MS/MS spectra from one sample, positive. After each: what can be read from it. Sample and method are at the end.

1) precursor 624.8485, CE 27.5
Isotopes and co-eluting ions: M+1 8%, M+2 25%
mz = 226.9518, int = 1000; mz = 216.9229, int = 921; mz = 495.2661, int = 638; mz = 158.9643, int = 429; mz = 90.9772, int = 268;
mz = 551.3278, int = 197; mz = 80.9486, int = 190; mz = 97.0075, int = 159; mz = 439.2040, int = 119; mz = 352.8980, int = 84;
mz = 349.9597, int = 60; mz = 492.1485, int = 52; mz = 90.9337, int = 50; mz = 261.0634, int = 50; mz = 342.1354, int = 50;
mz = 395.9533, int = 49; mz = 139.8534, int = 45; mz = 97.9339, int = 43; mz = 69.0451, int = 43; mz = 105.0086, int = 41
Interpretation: Likely inorganic or metal-containing ion. Observed at 9.1 min.

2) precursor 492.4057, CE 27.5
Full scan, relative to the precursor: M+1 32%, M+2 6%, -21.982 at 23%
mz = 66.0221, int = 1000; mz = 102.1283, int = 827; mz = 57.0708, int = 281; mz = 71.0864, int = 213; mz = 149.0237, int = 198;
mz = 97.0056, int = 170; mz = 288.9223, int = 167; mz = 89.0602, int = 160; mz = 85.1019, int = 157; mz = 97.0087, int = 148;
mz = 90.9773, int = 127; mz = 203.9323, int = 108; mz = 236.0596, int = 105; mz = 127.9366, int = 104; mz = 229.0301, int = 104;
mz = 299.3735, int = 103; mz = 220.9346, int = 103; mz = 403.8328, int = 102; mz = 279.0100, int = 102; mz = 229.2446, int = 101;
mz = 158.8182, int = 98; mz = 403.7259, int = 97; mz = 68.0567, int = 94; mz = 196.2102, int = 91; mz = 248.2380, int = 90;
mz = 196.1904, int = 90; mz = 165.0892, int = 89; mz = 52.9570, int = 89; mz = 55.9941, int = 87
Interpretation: Ion formula probably C30H54NO4+. Some main peaks are unassigned, so the spectrum may be mixed. Observed at 9.1 min.

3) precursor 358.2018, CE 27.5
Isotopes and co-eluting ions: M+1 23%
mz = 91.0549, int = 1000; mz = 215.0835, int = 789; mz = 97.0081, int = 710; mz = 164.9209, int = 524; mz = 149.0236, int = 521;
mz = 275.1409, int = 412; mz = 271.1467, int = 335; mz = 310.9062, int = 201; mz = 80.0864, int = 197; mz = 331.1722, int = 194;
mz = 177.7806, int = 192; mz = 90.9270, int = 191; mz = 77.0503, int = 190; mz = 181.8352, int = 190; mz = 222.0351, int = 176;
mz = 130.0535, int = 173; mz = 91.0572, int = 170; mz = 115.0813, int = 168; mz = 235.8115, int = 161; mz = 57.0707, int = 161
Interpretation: Ion formula probably C21H28NO4+. This scan alone may not settle the call. Some main peaks are unassigned, so the spectrum may be mixed. Observed at 9.2 min.

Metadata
Species: Homo sapiens
MS platform: Thermo Q Exactive Orbitrap
Extract: hexane phase
Time: day 6
Treatment: adipogenic differentiation cocktail
Strain: TERT-hWA
Material: Adipocyte spheroids
Method: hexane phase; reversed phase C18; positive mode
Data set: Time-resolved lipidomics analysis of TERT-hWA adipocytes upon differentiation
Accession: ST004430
